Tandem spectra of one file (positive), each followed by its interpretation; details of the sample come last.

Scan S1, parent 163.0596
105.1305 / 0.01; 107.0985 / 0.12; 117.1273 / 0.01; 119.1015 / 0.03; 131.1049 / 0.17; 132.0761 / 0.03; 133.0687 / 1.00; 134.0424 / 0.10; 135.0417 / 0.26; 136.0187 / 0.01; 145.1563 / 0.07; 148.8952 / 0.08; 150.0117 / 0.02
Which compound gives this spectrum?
Ion formula probably C6H11O5+. This scan alone may not settle the call. Some main peaks are unassigned, so the spectrum may be mixed. Observed at 10.5 min.

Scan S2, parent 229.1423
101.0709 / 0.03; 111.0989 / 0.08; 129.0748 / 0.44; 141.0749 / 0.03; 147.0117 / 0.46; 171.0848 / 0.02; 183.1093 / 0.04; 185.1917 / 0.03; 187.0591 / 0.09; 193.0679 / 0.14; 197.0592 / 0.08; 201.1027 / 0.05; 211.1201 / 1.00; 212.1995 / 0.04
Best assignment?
Composition C12H21O4+; not identified further. This scan alone may not settle the call. Some main peaks are unassigned, so the spectrum may be mixed. Observed at 10.6 min.

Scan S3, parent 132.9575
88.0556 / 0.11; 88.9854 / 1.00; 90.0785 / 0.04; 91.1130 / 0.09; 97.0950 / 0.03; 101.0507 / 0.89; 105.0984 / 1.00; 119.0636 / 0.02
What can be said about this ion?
Likely inorganic or metal-containing ion. This scan alone may not settle the call. (p = 0.74). Observed at 10.5 min.

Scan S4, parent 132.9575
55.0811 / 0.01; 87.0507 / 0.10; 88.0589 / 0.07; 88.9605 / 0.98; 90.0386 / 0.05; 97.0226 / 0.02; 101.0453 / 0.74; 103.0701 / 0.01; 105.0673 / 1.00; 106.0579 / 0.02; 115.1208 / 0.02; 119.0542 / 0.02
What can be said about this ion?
Likely inorganic or metal-containing ion. This scan alone may not settle the call. (p = 0.73). Observed at 10.6 min.

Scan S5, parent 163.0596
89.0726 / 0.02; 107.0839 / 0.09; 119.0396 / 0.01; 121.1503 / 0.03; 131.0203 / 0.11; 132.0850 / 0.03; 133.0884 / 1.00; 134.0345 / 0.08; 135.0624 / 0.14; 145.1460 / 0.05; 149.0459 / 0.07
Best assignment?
Ion formula probably C6H11O5+. This scan alone may not settle the call. Some main peaks are unassigned, so the spectrum may be mixed. Observed at 10.6 min.

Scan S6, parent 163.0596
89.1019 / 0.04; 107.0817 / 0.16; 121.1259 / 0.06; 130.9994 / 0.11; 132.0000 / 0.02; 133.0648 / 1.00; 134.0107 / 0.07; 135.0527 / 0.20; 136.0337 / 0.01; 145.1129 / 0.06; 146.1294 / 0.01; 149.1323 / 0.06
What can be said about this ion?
Ion formula probably C6H11O5+. This scan alone may not settle the call. Some main peaks are unassigned, so the spectrum may be mixed. Observed at 10.5 min.

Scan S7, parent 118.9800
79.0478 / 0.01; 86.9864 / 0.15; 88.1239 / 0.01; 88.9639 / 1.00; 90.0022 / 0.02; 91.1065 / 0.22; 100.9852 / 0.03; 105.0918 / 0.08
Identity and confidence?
Likely inorganic or metal-containing ion. This scan alone may not settle the call. (p = 0.78). Observed at 10.5 min.

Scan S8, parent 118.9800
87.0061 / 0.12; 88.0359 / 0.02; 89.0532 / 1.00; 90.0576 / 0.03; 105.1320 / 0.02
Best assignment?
Likely inorganic or metal-containing ion. This scan alone may not settle the call. (p = 0.78). Observed at 10.6 min.

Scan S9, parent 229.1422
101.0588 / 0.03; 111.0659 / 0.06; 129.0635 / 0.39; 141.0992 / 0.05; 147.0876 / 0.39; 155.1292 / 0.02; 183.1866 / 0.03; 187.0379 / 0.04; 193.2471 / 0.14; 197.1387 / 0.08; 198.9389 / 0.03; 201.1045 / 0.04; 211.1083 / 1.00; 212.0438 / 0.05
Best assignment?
Ion formula probably C12H21O4+. This scan alone may not settle the call. Some main peaks are unassigned, so the spectrum may be mixed. Observed at 10.5 min.

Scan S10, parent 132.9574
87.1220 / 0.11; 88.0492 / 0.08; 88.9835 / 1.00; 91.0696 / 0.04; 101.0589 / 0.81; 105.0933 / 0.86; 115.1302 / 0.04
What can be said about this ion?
Likely inorganic or metal-containing ion. This scan alone may not settle the call. (p = 0.70). Observed at 10.6 min.

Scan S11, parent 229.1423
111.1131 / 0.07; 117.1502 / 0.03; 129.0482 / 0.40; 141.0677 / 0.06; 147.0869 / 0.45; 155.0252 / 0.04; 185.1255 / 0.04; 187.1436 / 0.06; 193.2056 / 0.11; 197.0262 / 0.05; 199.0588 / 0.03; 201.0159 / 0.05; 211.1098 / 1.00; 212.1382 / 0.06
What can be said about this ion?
Ion formula probably C12H21O4+. This scan alone may not settle the call. Some main peaks are unassigned, so the spectrum may be mixed. Observed at 10.6 min.

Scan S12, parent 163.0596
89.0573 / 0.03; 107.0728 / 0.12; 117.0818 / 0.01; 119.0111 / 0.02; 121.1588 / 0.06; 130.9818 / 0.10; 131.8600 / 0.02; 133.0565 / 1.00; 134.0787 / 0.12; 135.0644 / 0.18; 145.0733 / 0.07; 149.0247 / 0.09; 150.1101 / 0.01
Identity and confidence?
Ion formula probably C6H11O5+. This scan alone may not settle the call. Some main peaks are unassigned, so the spectrum may be mixed. Observed at 10.6 min.

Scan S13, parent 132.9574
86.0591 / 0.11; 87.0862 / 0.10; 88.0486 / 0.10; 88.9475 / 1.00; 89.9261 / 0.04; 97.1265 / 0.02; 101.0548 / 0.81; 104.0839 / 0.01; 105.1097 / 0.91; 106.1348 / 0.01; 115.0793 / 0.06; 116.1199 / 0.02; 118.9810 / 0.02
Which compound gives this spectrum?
Likely inorganic or metal-containing ion. This scan alone may not settle the call. (p = 0.64). Observed at 10.5 min.

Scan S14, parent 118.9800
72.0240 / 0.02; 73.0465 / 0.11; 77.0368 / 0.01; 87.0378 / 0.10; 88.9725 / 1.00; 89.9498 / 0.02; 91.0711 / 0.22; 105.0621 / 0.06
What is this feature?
Likely inorganic or metal-containing ion. (p = 0.80). Observed at 10.5 min.

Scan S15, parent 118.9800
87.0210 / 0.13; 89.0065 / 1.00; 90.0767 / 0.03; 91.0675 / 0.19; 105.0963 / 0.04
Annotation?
Likely inorganic or metal-containing ion. This scan alone may not settle the call. (p = 0.78). Observed at 10.6 min.

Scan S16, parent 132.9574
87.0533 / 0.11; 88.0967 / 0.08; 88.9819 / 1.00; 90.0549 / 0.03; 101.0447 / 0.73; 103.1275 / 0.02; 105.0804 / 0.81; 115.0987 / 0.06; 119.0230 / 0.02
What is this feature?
Likely inorganic or metal-containing ion. This scan alone may not settle the call. (p = 0.68). Observed at 10.5 min.

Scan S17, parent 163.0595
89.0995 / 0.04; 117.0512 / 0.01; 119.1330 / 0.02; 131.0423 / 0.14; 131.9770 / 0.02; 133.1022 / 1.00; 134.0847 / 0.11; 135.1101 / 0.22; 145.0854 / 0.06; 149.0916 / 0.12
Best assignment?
Ion formula probably C6H11O5+. This scan alone may not settle the call. Some main peaks are unassigned, so the spectrum may be mixed. Observed at 10.6 min.

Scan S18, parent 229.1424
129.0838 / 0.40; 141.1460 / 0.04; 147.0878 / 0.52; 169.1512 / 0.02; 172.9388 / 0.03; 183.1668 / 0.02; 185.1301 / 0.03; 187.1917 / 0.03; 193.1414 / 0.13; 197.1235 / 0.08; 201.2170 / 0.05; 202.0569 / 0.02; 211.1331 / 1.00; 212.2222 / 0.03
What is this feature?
Ion formula probably C12H21O4+. This scan alone may not settle the call. Some main peaks are unassigned, so the spectrum may be mixed. Observed at 10.5 min.

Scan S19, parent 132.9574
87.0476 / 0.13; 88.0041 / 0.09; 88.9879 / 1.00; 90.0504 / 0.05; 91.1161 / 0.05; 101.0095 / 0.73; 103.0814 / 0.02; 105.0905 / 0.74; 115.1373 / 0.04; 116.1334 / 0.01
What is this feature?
Likely inorganic or metal-containing ion. This scan alone may not settle the call. (p = 0.69). Observed at 10.5 min.

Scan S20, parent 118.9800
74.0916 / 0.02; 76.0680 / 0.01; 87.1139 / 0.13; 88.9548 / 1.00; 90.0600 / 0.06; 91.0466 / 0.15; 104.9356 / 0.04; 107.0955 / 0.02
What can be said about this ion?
Likely inorganic or metal-containing ion. This scan alone may not settle the call. (p = 0.78). Observed at 10.6 min.

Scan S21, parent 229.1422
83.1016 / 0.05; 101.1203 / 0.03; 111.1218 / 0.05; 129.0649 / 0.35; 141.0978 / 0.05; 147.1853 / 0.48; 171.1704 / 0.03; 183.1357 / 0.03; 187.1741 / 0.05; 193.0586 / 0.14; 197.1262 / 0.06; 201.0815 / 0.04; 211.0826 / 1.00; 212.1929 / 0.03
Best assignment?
Ion formula probably C12H21O4+. This scan alone may not settle the call. Some main peaks are unassigned, so the spectrum may be mixed. Observed at 10.5 min.

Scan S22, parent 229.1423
111.1116 / 0.06; 129.0812 / 0.35; 141.0997 / 0.04; 147.0707 / 0.44; 155.0819 / 0.02; 173.1910 / 0.02; 183.1225 / 0.02; 187.1844 / 0.04; 193.2267 / 0.09; 197.1839 / 0.08; 201.0186 / 0.03; 202.0946 / 0.02; 211.1329 / 1.00 [C12H19O3+ loss of H2O]; 212.2257 / 0.03
What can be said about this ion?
Ion formula probably C12H21O4+. This scan alone may not settle the call. (p = 0.85). Observed at 10.5 min.

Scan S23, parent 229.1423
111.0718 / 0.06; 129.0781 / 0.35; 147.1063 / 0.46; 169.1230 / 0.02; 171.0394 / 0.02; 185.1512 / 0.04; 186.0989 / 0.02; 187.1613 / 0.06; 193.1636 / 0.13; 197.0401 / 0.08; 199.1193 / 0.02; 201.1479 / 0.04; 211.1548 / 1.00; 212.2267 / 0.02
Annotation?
Composition C12H21O4+; not identified further. This scan alone may not settle the call. Some main peaks are unassigned, so the spectrum may be mixed. Observed at 10.6 min.

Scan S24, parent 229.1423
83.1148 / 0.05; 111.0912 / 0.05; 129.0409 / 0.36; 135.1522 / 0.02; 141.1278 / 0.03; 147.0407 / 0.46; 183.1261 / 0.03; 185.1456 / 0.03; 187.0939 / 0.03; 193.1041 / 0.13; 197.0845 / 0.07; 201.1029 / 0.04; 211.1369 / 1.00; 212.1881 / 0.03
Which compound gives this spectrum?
Ion formula probably C12H21O4+. This scan alone may not settle the call. Some main peaks are unassigned, so the spectrum may be mixed. Observed at 10.5 min.

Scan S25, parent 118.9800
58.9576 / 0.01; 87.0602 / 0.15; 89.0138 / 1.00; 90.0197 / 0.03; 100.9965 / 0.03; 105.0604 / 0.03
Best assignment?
Likely inorganic or metal-containing ion. This scan alone may not settle the call. (p = 0.78). Observed at 10.6 min.

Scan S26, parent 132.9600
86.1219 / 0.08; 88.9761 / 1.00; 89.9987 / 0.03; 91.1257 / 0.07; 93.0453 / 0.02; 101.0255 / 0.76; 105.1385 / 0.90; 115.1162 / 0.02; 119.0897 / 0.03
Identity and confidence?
Likely inorganic or metal-containing ion. This scan alone may not settle the call. (p = 0.78). Observed at 10.6 min.

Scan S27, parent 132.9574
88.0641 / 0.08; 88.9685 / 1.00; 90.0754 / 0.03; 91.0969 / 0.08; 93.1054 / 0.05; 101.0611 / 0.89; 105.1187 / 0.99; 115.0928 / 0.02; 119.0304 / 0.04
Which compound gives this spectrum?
Likely inorganic or metal-containing ion. This scan alone may not settle the call. (p = 0.70). Observed at 10.6 min.

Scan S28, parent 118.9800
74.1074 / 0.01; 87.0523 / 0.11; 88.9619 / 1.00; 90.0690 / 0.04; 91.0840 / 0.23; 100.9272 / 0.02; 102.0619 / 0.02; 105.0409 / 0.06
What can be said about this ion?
Likely inorganic or metal-containing ion. This scan alone may not settle the call. (p = 0.78). Observed at 10.5 min.

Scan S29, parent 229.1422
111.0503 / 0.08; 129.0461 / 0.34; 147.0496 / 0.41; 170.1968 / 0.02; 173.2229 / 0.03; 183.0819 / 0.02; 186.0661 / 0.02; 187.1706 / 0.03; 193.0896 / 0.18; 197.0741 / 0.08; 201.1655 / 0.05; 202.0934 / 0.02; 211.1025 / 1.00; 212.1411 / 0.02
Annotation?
Ion formula probably C12H21O4+. This scan alone may not settle the call. Some main peaks are unassigned, so the spectrum may be mixed. Observed at 10.6 min.

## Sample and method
Sample origin: Homo sapiens
Mass spectrometer: LTQ Orbitrap Velos (Thermo Scientific)
Run details: material: maternal plasma
Project: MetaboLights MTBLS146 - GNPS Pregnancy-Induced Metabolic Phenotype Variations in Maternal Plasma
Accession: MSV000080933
